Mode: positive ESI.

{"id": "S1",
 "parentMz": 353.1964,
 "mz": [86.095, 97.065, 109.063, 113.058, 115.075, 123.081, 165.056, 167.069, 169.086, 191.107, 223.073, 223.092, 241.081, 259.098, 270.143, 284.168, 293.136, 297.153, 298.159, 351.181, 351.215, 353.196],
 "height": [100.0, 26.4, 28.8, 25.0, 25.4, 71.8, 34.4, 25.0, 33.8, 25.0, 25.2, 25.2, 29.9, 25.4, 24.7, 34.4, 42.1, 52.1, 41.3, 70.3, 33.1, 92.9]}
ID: Fragments with one fitting formula: 169.086 C9H13O3+, 115.075 C6H11O2+, 97.065 C6H9O+, 86.095 C5H12N+. Often a marker: 86.095 (leucine or isoleucine immonium); isomers are possible. RT 4.6 min.

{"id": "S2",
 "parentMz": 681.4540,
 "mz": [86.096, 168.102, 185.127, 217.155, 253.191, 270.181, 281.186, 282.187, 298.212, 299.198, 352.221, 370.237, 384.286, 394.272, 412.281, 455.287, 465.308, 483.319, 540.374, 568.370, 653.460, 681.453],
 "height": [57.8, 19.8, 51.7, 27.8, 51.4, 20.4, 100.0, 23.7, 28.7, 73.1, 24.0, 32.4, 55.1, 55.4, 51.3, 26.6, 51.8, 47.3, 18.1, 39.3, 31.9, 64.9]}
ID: Fragments with one fitting formula: 86.096 C5H12N+. Often a marker: 86.096 (leucine or isoleucine immonium); isomers are possible. RT 4.7 min.

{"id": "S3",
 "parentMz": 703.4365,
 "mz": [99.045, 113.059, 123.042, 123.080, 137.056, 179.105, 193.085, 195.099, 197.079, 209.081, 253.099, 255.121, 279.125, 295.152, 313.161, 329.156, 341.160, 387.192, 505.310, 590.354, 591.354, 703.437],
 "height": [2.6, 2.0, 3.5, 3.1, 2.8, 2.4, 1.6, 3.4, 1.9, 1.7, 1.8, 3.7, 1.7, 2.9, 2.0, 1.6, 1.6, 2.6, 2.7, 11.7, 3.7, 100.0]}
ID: Unknown. RT 4.7 min.

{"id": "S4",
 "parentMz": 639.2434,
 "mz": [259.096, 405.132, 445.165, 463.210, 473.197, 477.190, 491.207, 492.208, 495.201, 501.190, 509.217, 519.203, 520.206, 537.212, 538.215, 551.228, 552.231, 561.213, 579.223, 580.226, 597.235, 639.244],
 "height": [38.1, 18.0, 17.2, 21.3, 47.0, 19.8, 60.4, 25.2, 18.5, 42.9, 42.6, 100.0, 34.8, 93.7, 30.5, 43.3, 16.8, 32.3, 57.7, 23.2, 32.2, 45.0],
 "annotation": ["C15H15O4+", "C24H21O6+", "C27H25O6+", "C28H31O6+", "", "C28H29O7+", "C29H31O7+", "", "C28H31O8+", "C30H29O7+", "C29H33O8+", "", "", "C30H33O9+", "", "C31H35O9+ (loss of C3H4O3)", "", "C32H33O9+ (loss of C2H6O3)", "C32H35O10+ (loss of C2H4O2)", "", "", "C34H39O12+ (precursor)"]}
ID: Tentatively CC(=O)OC1(C)C(=O)C2=COC3(C=C2C(=C2C(=O)C(C)(OC(C)=O)C(=O)C4=COC5(CCCC(C)O5)CC42)C1=O)CCCC(C)O3 (C34H38O12, [M+H]+). RT 5.0 min.
Candidates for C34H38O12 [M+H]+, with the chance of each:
CC(=O)OC1(C)C(=O)C2=COC3(C=C2C(=C2C(=O)C(C)(OC(C)=O)C(=O)C4=COC5(CCCC(C)O5)CC42)C1=O)CCCC(C)O3: 0.69
Cochliodone H, CC(=O)OC1(C)C(=O)C2=COC(CCCC(C)O)=CC2=C(C2=C3CC4(CCCC(C)O4)OC=C3C(=O)C(C)(OC(C)=O)C2=O)C1=O: 0.05
other: 0.26

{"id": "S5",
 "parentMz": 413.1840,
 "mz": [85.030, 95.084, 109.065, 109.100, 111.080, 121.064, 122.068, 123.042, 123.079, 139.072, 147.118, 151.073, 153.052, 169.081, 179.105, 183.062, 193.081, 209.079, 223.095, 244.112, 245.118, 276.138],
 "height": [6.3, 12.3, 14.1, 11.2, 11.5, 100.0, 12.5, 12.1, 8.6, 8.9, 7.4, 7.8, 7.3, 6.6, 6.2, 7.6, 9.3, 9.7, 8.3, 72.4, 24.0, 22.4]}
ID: Fragments with one fitting formula: 121.064 C8H9O+, 111.080 C7H11O+, 109.100 C8H13+, 109.065 C7H9O+. RT 5.0 min.

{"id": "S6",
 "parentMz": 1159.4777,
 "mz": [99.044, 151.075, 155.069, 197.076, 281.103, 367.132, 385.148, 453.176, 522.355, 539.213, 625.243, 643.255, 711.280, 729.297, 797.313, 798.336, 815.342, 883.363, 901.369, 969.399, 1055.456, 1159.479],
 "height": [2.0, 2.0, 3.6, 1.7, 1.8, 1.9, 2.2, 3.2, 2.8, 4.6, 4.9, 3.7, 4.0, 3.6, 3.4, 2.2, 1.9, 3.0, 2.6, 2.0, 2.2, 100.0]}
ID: Fragments with one fitting formula: 99.044 C5H7O2+. RT 5.1 min.

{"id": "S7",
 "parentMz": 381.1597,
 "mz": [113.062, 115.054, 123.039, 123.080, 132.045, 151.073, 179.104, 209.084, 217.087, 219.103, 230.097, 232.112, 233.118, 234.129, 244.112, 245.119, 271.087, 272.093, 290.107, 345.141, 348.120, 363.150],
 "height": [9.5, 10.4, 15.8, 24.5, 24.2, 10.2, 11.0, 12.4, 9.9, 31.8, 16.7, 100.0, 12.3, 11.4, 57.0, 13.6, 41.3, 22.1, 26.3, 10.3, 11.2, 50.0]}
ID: Fragments with one fitting formula: 115.054 C9H7+. RT 5.1 min.

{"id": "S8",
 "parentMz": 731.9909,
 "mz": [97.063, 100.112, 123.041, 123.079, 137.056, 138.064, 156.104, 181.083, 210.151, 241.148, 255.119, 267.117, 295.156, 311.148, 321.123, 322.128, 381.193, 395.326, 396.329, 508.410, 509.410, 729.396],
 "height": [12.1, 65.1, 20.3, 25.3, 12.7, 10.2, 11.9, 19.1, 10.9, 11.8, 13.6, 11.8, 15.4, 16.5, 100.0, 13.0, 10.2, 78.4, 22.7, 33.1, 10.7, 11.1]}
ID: Fragments with one fitting formula: 100.112 C6H14N+. RT 5.4 min.

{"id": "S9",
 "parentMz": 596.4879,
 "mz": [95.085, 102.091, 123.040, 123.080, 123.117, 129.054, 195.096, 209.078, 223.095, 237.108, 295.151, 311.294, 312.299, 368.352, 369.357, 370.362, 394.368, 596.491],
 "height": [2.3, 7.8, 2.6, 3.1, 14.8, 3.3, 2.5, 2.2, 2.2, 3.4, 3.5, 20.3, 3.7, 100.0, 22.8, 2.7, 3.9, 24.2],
 "annotation": ["", "C5H12NO+", "", "", "C9H15+", "", "", "", "", "", "", "C20H39O2+", "", "C23H46NO2+", "", "", "", "C35H66NO6+ (precursor)"]}
ID: Best ion formula, uncertain: C35H66NO6+. This scan alone may not settle the call. RT 6.0 min.

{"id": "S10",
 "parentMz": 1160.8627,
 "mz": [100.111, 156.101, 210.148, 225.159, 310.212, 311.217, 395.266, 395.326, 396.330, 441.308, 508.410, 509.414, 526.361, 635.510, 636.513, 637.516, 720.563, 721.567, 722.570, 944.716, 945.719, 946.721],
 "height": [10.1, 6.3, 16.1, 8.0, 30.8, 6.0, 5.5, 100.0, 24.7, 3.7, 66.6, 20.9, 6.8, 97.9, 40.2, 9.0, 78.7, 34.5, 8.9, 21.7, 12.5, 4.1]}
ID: Fragments with one fitting formula: 156.101 C8H14NO2+, 100.111 C6H14N+. RT 6.1 min.

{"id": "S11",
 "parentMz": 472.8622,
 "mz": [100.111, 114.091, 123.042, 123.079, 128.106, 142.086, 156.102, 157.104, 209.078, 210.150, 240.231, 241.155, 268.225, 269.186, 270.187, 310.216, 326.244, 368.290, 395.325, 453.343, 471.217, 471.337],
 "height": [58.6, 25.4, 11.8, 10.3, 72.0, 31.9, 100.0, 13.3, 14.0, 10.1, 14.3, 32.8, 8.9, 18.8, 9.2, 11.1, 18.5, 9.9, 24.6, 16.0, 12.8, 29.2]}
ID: Fragments with one fitting formula: 156.102 C8H14NO2+, 114.091 C6H12NO+, 100.111 C6H14N+. RT 6.1 min.

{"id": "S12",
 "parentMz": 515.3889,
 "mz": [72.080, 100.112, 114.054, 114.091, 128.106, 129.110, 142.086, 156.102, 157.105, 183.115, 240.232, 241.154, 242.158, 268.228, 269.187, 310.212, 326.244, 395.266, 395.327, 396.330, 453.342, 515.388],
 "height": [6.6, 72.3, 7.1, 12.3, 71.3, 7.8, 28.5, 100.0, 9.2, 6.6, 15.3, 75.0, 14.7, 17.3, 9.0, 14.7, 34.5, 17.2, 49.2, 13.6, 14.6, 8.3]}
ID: Candidate ion formulas, none certain: C28H55N2O4S+, score 0.09. Fragments with one fitting formula: 156.102 C8H14NO2+, 142.086 C7H12NO2+, 114.091 C6H12NO+, 114.054 C5H8NO2+, 100.112 C6H14N+, 72.080 C4H10N+. RT 6.2 min.

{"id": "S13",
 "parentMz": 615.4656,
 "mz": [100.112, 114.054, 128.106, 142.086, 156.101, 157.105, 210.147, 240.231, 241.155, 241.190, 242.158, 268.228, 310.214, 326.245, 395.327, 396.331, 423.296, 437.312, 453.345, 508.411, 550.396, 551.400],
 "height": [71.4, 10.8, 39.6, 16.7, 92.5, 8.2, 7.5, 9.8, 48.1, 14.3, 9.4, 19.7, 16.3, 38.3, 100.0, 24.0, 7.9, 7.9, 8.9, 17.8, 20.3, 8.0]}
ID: Fragments with one fitting formula: 142.086 C7H12NO2+, 114.054 C5H8NO2+, 100.112 C6H14N+. RT 6.3 min.

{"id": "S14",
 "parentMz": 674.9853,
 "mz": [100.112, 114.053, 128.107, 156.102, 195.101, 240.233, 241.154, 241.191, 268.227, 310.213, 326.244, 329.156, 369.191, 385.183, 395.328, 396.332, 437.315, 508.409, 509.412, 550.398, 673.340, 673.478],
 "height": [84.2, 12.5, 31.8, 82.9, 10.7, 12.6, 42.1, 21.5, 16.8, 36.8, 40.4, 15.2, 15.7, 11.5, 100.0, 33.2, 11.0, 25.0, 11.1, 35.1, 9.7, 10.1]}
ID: Fragments with one fitting formula: 156.102 C8H14NO2+, 128.107 C7H14NO+, 100.112 C6H14N+. RT 6.5 min.

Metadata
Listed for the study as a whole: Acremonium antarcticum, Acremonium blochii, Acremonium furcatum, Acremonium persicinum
MS platform: impact HD
Preparation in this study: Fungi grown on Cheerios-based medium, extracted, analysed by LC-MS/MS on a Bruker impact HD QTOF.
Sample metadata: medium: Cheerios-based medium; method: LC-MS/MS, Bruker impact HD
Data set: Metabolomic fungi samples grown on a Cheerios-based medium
